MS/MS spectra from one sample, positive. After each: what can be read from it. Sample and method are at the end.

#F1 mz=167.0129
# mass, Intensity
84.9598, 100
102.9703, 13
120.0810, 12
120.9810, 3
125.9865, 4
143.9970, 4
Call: Probably not a sample metabolite as such: calcium adduct ion, CaC5H7N2O2+. Retention time: 4.0 min.

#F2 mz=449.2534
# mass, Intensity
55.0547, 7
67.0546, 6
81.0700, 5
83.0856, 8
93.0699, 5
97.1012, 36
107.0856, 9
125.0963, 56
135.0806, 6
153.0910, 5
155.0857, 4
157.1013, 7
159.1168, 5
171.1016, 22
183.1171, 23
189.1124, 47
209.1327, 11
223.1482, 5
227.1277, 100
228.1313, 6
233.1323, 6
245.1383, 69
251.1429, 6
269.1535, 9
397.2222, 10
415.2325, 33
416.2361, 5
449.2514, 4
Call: Tentative composition C25H37O7+. Retention time: 4.0 min.

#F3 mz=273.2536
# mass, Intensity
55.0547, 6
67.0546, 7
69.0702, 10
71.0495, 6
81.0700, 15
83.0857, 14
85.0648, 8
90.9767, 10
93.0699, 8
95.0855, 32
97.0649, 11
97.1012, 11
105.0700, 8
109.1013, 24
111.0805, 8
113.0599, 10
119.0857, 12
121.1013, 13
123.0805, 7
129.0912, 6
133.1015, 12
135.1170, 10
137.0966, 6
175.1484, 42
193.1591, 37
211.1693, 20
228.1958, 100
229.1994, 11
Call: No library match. Tentative formulas, best first: C15H33N2O2+ (score 0.12, explains 72%). Losses from the precursor: C2H7N to 228.1958. Small ions: 109.1013 C8H13+, 97.1012 C7H13+, 95.0855 C7H11+, 85.0648 C5H9O+, 83.0857 C6H11+, 81.0700 C6H9+, 69.0702 C5H9+, 67.0546 C5H7+. Retention time: 4.1 min.

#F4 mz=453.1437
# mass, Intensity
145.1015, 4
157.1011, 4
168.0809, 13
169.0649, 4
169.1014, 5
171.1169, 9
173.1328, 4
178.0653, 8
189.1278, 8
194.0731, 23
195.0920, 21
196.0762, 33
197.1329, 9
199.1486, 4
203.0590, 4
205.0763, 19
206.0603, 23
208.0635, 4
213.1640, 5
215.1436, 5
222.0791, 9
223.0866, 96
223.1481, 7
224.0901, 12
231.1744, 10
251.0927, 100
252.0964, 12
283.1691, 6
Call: Tentatively CCCCc1nc(Cl)c(C(=O)O)n1Cc1ccc(-c2ccc(O)cc2-c2nn[nH]n2)cc1 or a related isomer (C22H21ClN6O3, [M+H]+). Class: Benzene and substituted derivatives. Retention time: 4.0 min.
Structure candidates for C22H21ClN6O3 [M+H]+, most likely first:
  CCCCc1nc(Cl)c(C(=O)O)n1Cc1ccc(-c2ccccc2-c2nn[nH]n2)c(O)c1 (in silico) (9%)
  CCCCc1nc(Cl)c(C(=O)O)n1Cc1ccc(-c2ccc(O)cc2-c2nn[nH]n2)cc1 (8%)
  CCCCc1nc(Cl)c(C(=O)O)n1Cc1ccc(-c2cc(O)ccc2-c2nn[nH]n2)cc1 (in silico) (4%)
  none of these (79%)

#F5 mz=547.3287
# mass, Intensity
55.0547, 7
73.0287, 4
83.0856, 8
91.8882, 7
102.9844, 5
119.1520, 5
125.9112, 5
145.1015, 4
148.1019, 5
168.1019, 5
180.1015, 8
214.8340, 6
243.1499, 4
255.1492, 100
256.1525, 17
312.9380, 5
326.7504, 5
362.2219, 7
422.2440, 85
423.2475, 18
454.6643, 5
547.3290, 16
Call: Ion C32H43N4O4+, likely [M+H]+ of C32H42N4O4; structure open. Class: Tetrapyrroles and derivatives. Retention time: 4.1 min.

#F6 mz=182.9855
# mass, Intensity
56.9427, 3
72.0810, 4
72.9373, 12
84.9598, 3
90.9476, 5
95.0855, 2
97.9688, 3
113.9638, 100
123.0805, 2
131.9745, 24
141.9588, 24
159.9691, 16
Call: Likely inorganic or metal-containing ion. Retention time: 4.1 min.

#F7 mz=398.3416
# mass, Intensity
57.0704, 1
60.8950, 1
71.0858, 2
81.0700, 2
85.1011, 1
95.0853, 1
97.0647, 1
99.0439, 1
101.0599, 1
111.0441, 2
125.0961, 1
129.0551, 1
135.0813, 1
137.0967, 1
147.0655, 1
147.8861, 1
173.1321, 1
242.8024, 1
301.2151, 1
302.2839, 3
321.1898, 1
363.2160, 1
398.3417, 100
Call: Tentative composition C27H44NO+. Retention time: 4.0 min.

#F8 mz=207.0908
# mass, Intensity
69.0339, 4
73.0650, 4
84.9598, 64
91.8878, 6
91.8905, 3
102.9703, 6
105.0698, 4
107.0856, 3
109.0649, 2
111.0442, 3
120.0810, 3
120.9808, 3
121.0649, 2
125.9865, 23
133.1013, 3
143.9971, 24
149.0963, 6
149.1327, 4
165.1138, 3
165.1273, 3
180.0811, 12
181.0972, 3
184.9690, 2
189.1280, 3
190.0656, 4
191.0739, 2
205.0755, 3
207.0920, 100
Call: Tentative composition C14H11N2+. Possibly formed in the source. Retention time: 4.0 min.

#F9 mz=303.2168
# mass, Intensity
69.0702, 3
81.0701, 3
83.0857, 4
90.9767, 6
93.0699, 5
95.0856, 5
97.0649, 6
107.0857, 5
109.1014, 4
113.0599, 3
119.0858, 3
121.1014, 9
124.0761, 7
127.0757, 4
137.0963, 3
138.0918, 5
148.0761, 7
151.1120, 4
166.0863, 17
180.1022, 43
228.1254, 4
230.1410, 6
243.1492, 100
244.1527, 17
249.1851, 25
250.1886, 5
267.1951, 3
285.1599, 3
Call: Tentative composition C16H31O5+. Much of the strong signal is not assigned to this ion. Retention time: 4.0 min.

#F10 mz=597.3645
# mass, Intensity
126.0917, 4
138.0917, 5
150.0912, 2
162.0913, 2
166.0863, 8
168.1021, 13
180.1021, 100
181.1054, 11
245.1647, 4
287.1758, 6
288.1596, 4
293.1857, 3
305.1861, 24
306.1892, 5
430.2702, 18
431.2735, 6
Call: Fragment formulas: 430.2702 C24H36N3O4+, 305.1861 C17H25N2O3+, 180.1021 C10H14NO2+, 168.1021 C9H14NO2+. Tentatively Stercobilinogen, CCC1C(=O)NC(Cc2[nH]c(Cc3[nH]c(CC4NC(=O)C(C)C4CC)c(C)c3CCC(=O)O)c(CCC(=O)O)c2C)C1C (C33H48N4O6, [M+H]+). Class: Tetrapyrroles and derivatives. Retention time: 4.0 min.
Structure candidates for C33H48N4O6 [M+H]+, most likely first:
  Stercobilinogen, CCC1C(=O)NC(Cc2[nH]c(Cc3[nH]c(CC4NC(=O)C(C)C4CC)c(C)c3CCC(=O)O)c(CCC(=O)O)c2C)C1C (60%)
  none of these (40%)

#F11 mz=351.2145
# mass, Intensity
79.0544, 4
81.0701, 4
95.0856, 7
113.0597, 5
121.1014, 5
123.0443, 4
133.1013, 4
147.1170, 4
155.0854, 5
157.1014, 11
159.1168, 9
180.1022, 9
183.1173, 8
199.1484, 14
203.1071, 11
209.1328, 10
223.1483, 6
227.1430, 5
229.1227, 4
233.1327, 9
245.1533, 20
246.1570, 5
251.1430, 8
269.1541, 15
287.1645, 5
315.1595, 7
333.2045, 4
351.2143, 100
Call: A weak lead: FA 18:2;O3, C18H32O5, [M+Na]+. This ion alone may not settle the call. Retention time: 4.0 min.

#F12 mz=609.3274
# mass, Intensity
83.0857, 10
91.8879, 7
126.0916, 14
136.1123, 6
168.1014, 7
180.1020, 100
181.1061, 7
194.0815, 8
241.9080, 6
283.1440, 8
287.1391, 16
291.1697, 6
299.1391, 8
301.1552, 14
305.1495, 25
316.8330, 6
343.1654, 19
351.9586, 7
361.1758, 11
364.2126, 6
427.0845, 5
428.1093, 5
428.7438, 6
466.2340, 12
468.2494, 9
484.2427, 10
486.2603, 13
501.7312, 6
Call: Ion C33H45N4O7+, likely [M+H]+ of C33H44N4O7; structure open. This scan alone may not settle the call. Retention time: 4.0 min.

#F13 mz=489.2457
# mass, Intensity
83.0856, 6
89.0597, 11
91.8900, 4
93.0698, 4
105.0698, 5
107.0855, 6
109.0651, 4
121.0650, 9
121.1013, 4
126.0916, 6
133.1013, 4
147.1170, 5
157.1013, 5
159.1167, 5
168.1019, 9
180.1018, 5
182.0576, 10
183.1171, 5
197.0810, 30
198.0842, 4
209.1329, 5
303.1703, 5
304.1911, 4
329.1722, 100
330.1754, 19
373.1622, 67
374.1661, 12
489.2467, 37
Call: Ion C25H38NaO8+, likely [M+Na]+ of C25H38O8; structure open. Retention time: 4.0 min.
Structure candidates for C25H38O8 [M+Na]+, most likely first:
  CCC(C)(C)C(=O)OC1CC(C(=O)O)C=C2C=CC(C)C(CCC(O)CC(O)CC(=O)O)C21 (23%)
  none of these (77%)

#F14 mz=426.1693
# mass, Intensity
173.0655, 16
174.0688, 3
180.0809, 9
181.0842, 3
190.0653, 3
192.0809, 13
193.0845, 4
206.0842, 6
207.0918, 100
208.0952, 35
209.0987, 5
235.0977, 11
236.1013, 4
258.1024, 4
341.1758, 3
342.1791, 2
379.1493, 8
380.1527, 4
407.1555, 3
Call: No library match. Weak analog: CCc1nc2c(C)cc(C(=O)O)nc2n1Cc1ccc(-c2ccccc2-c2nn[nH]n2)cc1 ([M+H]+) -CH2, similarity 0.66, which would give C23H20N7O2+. No formula scored well. Retention time: 3.9 min.

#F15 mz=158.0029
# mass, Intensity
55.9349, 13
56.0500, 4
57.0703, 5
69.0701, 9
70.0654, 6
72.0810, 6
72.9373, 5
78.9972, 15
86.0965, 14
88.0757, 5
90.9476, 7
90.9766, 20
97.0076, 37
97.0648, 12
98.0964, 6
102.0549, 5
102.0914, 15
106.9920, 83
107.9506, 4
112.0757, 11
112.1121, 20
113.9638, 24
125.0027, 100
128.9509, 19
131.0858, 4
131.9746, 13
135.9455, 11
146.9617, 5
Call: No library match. No formula scored well. Retention time: 4.1 min.

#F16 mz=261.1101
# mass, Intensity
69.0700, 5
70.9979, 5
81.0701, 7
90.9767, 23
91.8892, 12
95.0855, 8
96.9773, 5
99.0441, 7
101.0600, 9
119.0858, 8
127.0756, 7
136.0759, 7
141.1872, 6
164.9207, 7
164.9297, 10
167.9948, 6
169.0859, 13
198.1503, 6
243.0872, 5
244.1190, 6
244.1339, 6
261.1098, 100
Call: The ion is C13H18NaO4+. This ion alone may not settle the call. Retention time: 4.1 min.

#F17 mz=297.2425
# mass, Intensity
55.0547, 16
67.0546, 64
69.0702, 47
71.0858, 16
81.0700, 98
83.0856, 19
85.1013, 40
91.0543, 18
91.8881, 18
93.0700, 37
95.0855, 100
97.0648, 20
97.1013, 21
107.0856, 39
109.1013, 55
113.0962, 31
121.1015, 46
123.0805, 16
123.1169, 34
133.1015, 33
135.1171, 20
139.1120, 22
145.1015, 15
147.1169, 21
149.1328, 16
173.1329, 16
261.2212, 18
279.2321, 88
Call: A weak lead: FA 18:1;O2, C18H34O4, [M+H-H2O]+. Retention time: 4.0 min.

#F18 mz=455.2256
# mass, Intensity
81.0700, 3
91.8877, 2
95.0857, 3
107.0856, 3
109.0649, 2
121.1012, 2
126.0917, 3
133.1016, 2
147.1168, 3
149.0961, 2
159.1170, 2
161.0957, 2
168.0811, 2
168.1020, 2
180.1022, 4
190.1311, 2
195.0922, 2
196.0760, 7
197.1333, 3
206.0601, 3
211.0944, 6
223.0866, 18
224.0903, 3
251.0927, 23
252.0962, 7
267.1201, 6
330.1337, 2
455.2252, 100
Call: Tentative composition C21H36NaO9+. This scan alone may not settle the call. Retention time: 4.0 min.

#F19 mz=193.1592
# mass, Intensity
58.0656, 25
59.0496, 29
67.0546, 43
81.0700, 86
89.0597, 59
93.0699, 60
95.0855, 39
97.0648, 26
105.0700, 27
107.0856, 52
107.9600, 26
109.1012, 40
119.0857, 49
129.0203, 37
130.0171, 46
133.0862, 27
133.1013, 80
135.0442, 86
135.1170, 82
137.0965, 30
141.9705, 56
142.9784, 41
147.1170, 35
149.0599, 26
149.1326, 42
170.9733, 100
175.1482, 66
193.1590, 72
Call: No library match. No formula scored well. Losses from the precursor: H2O to 175.1482, C2H6O to 147.1170, C4H8 to 137.0965. Small ions: 149.1326 C11H17+, 135.1170 C10H15+, 133.1013 C10H13+, 119.0857 C9H11+, 107.0856 C8H11+, 93.0699 C7H9+, 81.0700 C6H9+, 67.0546 C5H7+. Retention time: 4.1 min.

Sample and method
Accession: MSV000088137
